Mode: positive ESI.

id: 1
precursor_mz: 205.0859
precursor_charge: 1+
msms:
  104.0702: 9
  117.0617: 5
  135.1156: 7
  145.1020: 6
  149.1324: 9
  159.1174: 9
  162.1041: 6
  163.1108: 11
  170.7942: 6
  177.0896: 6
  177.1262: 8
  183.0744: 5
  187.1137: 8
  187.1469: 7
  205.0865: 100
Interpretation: Best ion formula, uncertain: C12H13O3+. A better scan would help confirm this. RT = 11.3 min

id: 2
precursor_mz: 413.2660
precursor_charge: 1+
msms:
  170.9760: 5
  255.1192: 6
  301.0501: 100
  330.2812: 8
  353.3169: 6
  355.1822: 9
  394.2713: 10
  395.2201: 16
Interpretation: Best ion formula, uncertain: C24H38NaO4+. A better scan would help confirm this. Some main peaks are unassigned, so the spectrum may be mixed. RT = 11.4 min

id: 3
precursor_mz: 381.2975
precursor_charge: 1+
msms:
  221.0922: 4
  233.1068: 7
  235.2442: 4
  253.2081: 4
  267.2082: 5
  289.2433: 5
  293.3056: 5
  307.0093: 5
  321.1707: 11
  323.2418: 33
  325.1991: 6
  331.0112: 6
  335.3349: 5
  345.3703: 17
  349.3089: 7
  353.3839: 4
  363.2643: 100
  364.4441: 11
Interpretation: Best ion formula, uncertain: C21H42NaO4+. This ion alone may not settle the call. Some main peaks are unassigned, so the spectrum may be mixed. RT = 11.7 min

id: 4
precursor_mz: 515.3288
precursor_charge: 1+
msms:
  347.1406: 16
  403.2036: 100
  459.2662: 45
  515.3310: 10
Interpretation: Likely formula C31H47O4P ([M+H]+, ion C31H48O4P+). RT = 10.9 min.
Peak assignments: m/z 347.1406 C19H24O4P+ (C12H24 lost); m/z 403.2036 C23H32O4P+ (C8H16 lost); m/z 459.2662 C27H40O4P+ (C4H8 lost); m/z 515.3310 C31H48O4P+ precursor

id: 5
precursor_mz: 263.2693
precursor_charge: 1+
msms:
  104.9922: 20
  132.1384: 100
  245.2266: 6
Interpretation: Best ion formula, uncertain: C14H35N2O2+. RT = 10.7 min.
Peak assignments: m/z 132.1384 C7H18NO+ (C7H17NO lost)

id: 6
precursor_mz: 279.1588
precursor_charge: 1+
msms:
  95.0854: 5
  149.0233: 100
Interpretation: [M+H]+ of C16H22O4; a weak lead is Dibutyl phthalate, CCCCOC(=O)c1ccccc1C(=O)OCCCC or something close to it. Class: Benzene and substituted derivatives. RT = 11.1 min.
Peak assignments: m/z 95.0854 C7H11+ (C9H12O4 lost); m/z 149.0233 C8H5O3+ (C8H18O lost)
Candidates for C16H22O4 [M+H]+, with the chance of each: Dibutyl phthalate, CCCCOC(=O)c1ccccc1C(=O)OCCCC (52%); Diisobutyl phthalate, CC(C)COC(=O)c1ccccc1C(=O)OCC(C)C (7%); MEHP, CCCCC(CC)COC(=O)c1ccccc1C(=O)O (5%); not listed (36%)

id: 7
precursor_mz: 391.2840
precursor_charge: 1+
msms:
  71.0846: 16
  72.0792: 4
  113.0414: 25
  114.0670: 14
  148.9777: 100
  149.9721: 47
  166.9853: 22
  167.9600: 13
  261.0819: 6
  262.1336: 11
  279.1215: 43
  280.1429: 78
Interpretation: Best ion formula, uncertain: C24H39O4+. A better scan would help confirm this. Some main peaks are unassigned, so the spectrum may be mixed. RT = 11.6 min

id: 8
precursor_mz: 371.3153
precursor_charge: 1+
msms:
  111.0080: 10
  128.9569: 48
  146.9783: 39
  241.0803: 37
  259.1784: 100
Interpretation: Ion formula C22H43O4+; adduct and structure open. A better scan would help confirm this. Some main peaks are unassigned, so the spectrum may be mixed. RT = 11.6 min

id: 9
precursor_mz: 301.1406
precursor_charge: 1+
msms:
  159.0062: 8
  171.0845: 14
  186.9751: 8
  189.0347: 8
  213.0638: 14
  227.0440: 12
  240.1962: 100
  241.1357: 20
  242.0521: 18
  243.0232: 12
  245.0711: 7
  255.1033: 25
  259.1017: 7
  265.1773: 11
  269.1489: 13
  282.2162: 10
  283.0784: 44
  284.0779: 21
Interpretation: Ion formula C16H22NaO4+; adduct and structure open. This ion alone may not settle the call. Some main peaks are unassigned, so the spectrum may be mixed. RT = 11.4 min

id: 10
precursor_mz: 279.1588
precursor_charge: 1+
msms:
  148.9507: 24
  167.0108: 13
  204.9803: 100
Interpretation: Best ion formula, uncertain: C16H23O4+. Some main peaks are unassigned, so the spectrum may be mixed. RT = 11.5 min

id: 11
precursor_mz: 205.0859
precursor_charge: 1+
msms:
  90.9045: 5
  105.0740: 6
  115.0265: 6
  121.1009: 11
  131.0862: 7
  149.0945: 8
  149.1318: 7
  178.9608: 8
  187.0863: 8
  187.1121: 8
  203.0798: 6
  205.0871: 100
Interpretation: Best ion formula, uncertain: C12H13O3+. RT = 10.7 min

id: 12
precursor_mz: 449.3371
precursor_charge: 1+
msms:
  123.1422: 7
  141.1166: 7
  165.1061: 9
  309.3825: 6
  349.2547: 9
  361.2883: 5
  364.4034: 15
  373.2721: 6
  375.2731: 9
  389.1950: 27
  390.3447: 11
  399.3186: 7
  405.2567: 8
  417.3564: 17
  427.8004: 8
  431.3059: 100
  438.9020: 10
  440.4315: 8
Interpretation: Best ion formula, uncertain: C26H45N2O4+. A better scan would help confirm this. RT = 11.5 min

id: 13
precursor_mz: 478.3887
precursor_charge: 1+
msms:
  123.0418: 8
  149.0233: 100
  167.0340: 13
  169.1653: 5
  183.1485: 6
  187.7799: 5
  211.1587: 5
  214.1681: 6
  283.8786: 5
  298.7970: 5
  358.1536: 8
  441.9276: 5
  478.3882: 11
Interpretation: Best ion formula, uncertain: C29H52NO4+. A better scan would help confirm this. RT = 11.5 min.
Peak assignments: m/z 149.0233 C8H5O3+; m/z 167.0340 C8H7O4+; m/z 478.3882 C29H52NO4+ precursor

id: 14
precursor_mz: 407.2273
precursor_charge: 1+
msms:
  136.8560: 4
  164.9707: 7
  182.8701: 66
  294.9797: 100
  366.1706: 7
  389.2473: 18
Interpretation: Best ion formula, uncertain: C20H39O4S2+. A better scan would help confirm this. Some main peaks are unassigned, so the spectrum may be mixed. RT = 11.4 min

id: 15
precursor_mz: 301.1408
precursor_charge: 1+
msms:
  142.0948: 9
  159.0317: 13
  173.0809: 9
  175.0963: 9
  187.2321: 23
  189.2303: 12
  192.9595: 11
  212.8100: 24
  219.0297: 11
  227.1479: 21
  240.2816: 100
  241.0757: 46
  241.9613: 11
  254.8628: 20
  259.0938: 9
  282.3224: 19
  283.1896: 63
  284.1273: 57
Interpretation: Best ion formula, uncertain: C16H22NaO4+. A better scan would help confirm this. Some main peaks are unassigned, so the spectrum may be mixed. RT = 10.8 min

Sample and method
Acquired on: LTQ Velos ETD
Preparation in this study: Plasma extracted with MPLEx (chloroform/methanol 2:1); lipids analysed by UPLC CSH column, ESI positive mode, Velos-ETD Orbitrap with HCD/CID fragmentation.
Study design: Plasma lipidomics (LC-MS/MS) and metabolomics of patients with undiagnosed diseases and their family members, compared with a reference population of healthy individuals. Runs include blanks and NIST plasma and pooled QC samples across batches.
Run type: pooled QC
Method: LC-MS/MS lipidomics, positive mode
Project: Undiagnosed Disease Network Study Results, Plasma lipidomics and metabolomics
